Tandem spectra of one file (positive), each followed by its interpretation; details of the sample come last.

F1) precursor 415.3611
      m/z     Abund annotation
 415.3624       100 C28H47O2+ (precursor)
 398.3546        11
 397.3517        31 C28H45O+ (H2O lost)
 379.3393        20 C28H43+ (2 H2O lost)
 271.2076         7 C19H27O+
 177.1242         7
 175.1138        26 C12H15O+
 159.1217        17
 157.1033         8 C12H13+
 147.1201         7
 145.1021         9 C11H13+
 135.1160         8 C10H15+
 125.0608         8 C7H9O2+
 123.1193        12
 121.1000        12  C9H13+
 109.1028         8  C8H13+
 107.0863         9  C8H11+
  95.0857        13  C7H11+
Annotation: C28H47O2+; most likely C28H46O2 as [M+H]+. No structure assigned. This scan alone may not settle the call. RT 9.2 min.
Possible structures for C28H46O2 [M+H]+ (probability): CC(C)C(C)CCC(C)C1CCC2C3C(C=O)=C4CC(O)CCC4(C)C3CCC12C 6% | 7-Ketocampesterol, CC(C)C(C)CCC(C)C1CCC2C3C(=O)C=C4CC(O)CCC4(C)C3CCC12C 4% | CCC(CCCC1CCC2C3C(=O)C=C4CC(O)CCC4(C)C3CCC12C)C(C)C 3% | CC(CCCC(C)(C)C)C1CCC2C3C(=O)C=C4CC(O)CCC4(C)C3CCC12C 3% | none of these 84%

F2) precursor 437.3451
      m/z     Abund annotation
 437.3456       100 C30H45O2+ (precursor)
 423.3684         4
 287.2410        12 C20H31O+
 235.1712         6 C15H23O2+
 233.1911         8 C16H25O+
 191.1826         3
 189.1664         4 C14H21+
 177.1652         3 C13H21+
 173.1328         3 C13H17+
 149.1364         3
 149.0985         5
 147.1179         3 C11H15+
 137.1328         4 C10H17+
 135.1182         7 C10H15+
 133.1030         4 C10H13+
 123.1171         3  C9H15+
 109.1035         4
  95.0852         4  C7H11+
Annotation: C30H45O2+; most likely C30H44O2 as [M+H]+. No structure assigned. This scan alone may not settle the call. RT 8.9 min.
Possible structures for C30H44O2 [M+H]+ (probability): CC1CCC2(C)CCC3(C)C(=CC(=O)C4C5(C)C=CC(=O)C(C)(C)C5CCC43C)C2C1C (in silico) 10% | CC1(C)CCC2(C)CCC3(C)C(=CC(=O)C4C5(C)C=CC(=O)C(C)(C)C5CCC43C)C2C1 (in silico) 9% | none of these 81%

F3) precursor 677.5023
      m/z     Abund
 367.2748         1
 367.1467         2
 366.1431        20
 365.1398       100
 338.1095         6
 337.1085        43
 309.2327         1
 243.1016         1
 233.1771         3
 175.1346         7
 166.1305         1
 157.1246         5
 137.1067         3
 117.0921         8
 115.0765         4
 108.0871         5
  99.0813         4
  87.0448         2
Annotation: Best ion formula, uncertain: C37H70N2NaO7+. This scan alone may not settle the call. RT 9.0 min.

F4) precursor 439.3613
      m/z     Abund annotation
 439.3623       100 C30H47O2+ (precursor)
 421.3453         2 C30H45O+ (H2O lost)
 287.2395         4 C20H31O+
 261.2266         3
 233.1888         3 C16H25O+
 233.1565         5 C15H21O2+
 207.1762         3 C14H23O+
 177.1296         3 C12H17O+
 175.1516         4
 161.1356         2
 149.1337         3 C11H17+
 149.0973         5 C10H13O+
 137.1356         4
 135.1194         5
 133.1025         4 C10H13+
 123.1190         4  C9H15+
 121.1036         4
  95.0864         3  C7H11+
Annotation: C30H47O2+; most likely C30H46O2 as [M+H]+. No structure assigned. This scan alone may not settle the call. RT 9.1 min.

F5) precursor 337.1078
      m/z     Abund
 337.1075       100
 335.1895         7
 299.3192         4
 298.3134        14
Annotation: Best ion formula, uncertain: C18H18NaO5+. This scan alone may not settle the call. RT 9.1 min.

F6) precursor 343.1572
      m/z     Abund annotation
 341.2647         5
 164.0796        10
 163.0772       100 C10H11O2+
 106.0394        13
 105.0350        93  C7H5O+
Annotation: [M+H]+ of C20H22O5; best candidate, uncertain: Di(propylene glycol) dibenzoate, CC(COCC(C)OC(=O)c1ccccc1)OC(=O)c1ccccc1. RT 9.1 min.
Possible structures for C20H22O5 [M+H]+ (probability): Di(propylene glycol) dibenzoate, CC(COCC(C)OC(=O)c1ccccc1)OC(=O)c1ccccc1 61% | 2-(2-benzoyloxypropoxy)propyl benzoate, CC(COC(=O)c1ccccc1)OCC(C)OC(=O)c1ccccc1 11% | 3-(3-benzoyloxypropoxy)propyl benzoate, O=C(OCCCOCCCOC(=O)c1ccccc1)c1ccccc1 10% | 2-(1-benzoyloxypropan-2-yloxy)propyl benzoate, CC(COC(=O)c1ccccc1)OC(C)COC(=O)c1ccccc1 9% | none of these 9%

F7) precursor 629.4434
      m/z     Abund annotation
 627.9177         9
 627.4495        33
 626.4233         7
 561.3692        10
 503.3246        15
 445.2837        11
 389.2555         8
 387.2394        19
 337.1104        11
 329.2002        10 C17H29O6+
 311.1891        16 C17H27O5+
 267.0159        16
 173.1182        17 C9H17O3+
 157.1261         7
 149.1345         7 C11H17+
 117.0929        16 C6H13O2+
 115.0766       100 C6H11O2+
  97.0659        11  C6H9O+
Annotation: Best ion formula, uncertain: C36H62NaO7+. This scan alone may not settle the call. RT 8.7 min.

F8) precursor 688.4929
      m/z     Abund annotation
 679.4687        35
 622.4249        18
 621.4271        33
 564.3861        20
 563.3826        39 C29H55O10+
 505.3390        72 C26H49O9+
 448.2986        20
 447.2968        71 C23H43O8+
 389.2526        75 C20H37O7+
 371.2457        24 C20H35O6+
 331.2102        31
 313.2008        25 C17H29O5+
 255.1601        25 C14H23O4+
 233.1775        43
 175.1352        79
 157.1063        37
 117.0923       100 C6H13O2+
 115.0782        17
Annotation: Best ion formula, uncertain: C37H70NO10+. This ion alone may not settle the call. RT 9.0 min.

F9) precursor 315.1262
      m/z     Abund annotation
 151.0676         2
 150.0635        11
 149.0613       100 C9H9O2+
 106.0399         2
 105.0353        36  C7H5O+
  95.0504         3
Annotation: [M+H]+ of C18H18O5; probably Diethylene glycol dibenzoate, O=C(OCCOCCOC(=O)c1ccccc1)c1ccccc1 or a near isomer. RT 8.6 min.
Possible structures for C18H18O5 [M+H]+ (probability): Diethylene glycol dibenzoate, O=C(OCCOCCOC(=O)c1ccccc1)c1ccccc1 45% | none of these 55%

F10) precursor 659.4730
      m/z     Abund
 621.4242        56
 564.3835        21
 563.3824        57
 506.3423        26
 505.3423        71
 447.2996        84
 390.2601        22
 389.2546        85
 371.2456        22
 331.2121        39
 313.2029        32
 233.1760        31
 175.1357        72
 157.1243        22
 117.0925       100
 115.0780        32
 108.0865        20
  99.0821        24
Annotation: Small ions: 157.1243 C9H17O2+. RT 8.9 min.

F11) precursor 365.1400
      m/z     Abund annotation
 365.1401       100 C20H22NaO5+ (precursor)
 243.0957         4
 109.1012        11  C8H13+
 105.0341         6  C7H5O+
Annotation: Best ion formula, uncertain: C20H22NaO5+. This scan alone may not settle the call. RT 8.7 min.

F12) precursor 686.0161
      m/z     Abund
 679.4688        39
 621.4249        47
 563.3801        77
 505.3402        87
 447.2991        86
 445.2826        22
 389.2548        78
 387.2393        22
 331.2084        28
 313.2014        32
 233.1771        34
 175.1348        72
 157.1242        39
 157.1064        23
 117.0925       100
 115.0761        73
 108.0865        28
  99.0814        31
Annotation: Unassigned. RT 9.1 min.

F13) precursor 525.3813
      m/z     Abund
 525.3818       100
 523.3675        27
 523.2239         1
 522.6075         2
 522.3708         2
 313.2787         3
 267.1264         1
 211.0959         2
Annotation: C28H54NaO7+; most likely C28H54O7 as [M+Na]+. No structure assigned. RT 8.6 min.

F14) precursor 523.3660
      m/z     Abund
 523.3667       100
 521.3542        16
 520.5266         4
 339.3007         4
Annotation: Best ion formula, uncertain: C28H52NaO7+. This scan alone may not settle the call. RT 8.6 min.

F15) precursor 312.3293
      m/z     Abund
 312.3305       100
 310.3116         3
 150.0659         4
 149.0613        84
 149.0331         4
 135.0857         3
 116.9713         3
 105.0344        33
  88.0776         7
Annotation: The ion is C20H42NO+. This scan alone may not settle the call. RT 8.9 min.

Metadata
Organism or sample type: Homo sapiens
MS platform: maXis
Preparation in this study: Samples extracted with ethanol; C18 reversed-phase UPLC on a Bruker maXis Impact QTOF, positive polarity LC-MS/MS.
Method: C18 RP-UPLC maXis Impact positive mode
Material: oral cavity swab
Clinical group: healthy late preterm infant
Tags: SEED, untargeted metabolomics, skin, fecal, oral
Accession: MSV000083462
